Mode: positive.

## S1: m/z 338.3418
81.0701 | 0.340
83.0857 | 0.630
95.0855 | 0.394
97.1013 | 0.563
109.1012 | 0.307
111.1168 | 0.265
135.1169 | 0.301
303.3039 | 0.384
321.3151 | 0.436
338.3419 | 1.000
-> Likely formula C22H43NO ([M+H]+, ion C22H44NO+). tR 6.2 min.
Assigned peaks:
  338.3419 precursor
  321.3151 C22H41O+ loss of NH3
  303.3039 C22H39+ loss of H2O + NH3
  135.1169 C10H15+
  111.1168 C8H15+
  109.1012 C8H13+
  97.1013 C7H13+
  95.0855 C7H11+
  83.0857 C6H11+
  81.0701 C6H9+

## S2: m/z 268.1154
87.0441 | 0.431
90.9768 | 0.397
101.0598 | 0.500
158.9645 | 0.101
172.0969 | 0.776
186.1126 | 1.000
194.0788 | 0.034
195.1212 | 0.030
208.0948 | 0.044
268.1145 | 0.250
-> Ion formula probably C11H19NNaO5+. This ion alone may not settle the call. tR 6.3 min.
Assigned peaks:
  268.1145 precursor
  208.0948 C9H15NNaO3+ loss of C2H4O2
  186.1126 C9H16NO3+ loss of C2H3NaO2
  172.0969 C8H14NO3+ loss of C3H5NaO2
  101.0598 C5H9O2+ loss of C6H10NNaO3
  87.0441 C4H7O2+ loss of C7H12NNaO3

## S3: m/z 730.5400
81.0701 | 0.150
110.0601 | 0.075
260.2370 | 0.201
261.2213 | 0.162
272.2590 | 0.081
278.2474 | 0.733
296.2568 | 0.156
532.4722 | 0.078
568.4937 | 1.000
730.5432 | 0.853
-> Ion formula probably C40H77NO8P+. A better scan would help confirm this. tR 6.1 min.
Assigned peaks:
  730.5432 precursor
  568.4937 C34H66NO5+ loss of C6H11O3P
  532.4722 C34H62NO3+ loss of C6H15O5P
  296.2568 C18H34NO2+
  278.2474 C18H32NO+
  272.2590 C16H34NO2+
  261.2213 C18H29O+
  260.2370 C18H30N+
  110.0601 C6H8NO+
  81.0701 C6H9+

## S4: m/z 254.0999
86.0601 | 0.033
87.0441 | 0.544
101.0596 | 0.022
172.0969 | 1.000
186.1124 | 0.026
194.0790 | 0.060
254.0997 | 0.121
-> [M+Na]+ of C10H17NO5; best candidate, uncertain: 2-[acetyl(2-acetyloxyethyl)amino]ethyl acetate, CC(=O)OCCN(CCOC(C)=O)C(C)=O. Class: Carboxylic acids and derivatives. tR 6.3 min.
Assigned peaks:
  254.0997 precursor
  194.0790 C8H13NNaO3+ loss of C2H4O2
  172.0969 C8H14NO3+ loss of C2H3NaO2
  87.0441 C4H7O2+ loss of C6H10NNaO3
Possible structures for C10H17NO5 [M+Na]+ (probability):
  2-[acetyl(2-acetyloxyethyl)amino]ethyl acetate, CC(=O)OCCN(CCOC(C)=O)C(C)=O 65%
  none of these 35%

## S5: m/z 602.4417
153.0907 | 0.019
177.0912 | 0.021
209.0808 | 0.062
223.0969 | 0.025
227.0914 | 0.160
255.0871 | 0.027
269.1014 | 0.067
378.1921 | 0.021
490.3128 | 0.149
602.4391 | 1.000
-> Ion formula probably C34H61NNaO6+. A better scan would help confirm this. tR 6.1 min.
Assigned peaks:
  602.4391 precursor
  490.3128 C26H45NNaO6+ loss of C8H16
  269.1014 C13H17O6+
  255.0871 C12H15O6+
  227.0914 C11H15O5+
  223.0969 C12H15O4+
  209.0808 C11H13O4+
  177.0912 C11H13O2+
  153.0907 C9H13O2+

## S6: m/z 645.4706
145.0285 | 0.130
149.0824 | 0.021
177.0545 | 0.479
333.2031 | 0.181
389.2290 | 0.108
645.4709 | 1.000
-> Ion formula probably C39H65O7+. A better scan would help confirm this. tR 6.3 min.
Assigned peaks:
  645.4709 precursor
  177.0545 C10H9O3+
  145.0285 C9H5O2+

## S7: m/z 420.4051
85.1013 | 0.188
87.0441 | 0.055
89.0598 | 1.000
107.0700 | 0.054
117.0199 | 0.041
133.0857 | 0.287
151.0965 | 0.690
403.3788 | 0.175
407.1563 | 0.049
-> Tentatively 2-[2-(2-octadecoxyethoxy)ethoxy]ethanol, CCCCCCCCCCCCCCCCCCOCCOCCOCCO or a related isomer (C24H50O4, [M+NH4]+). Class: Organooxygen compounds. tR 6.2 min.
Assigned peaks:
  403.3788 C24H51O4+ loss of NH3
  151.0965 C6H15O4+
  107.0700 C4H11O3+
  87.0441 C4H7O2+
  85.1013 C6H13+
Possible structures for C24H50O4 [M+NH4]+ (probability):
  2-[2-(2-octadecoxyethoxy)ethoxy]ethanol, CCCCCCCCCCCCCCCCCCOCCOCCOCCO 66%
  CC(C)CCCCCCCCCCCCCCCOCCOCCOCCO (in silico) 3%
  none of these 31%

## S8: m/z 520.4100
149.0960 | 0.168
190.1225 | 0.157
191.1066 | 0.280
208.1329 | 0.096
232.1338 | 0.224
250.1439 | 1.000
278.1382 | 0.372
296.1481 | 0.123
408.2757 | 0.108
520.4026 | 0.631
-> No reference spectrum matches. Ranked ion formulas (unconfirmed): C30H54N3O4+ 0.30. tR 6.2 min.

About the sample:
Sample origin: Zea mays, Bacillus subtilis
Instrument: Q-Exactive
Preparation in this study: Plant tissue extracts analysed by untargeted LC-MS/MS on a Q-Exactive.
Time: time point T2
Material: root
Data set: Corn Time Laps II
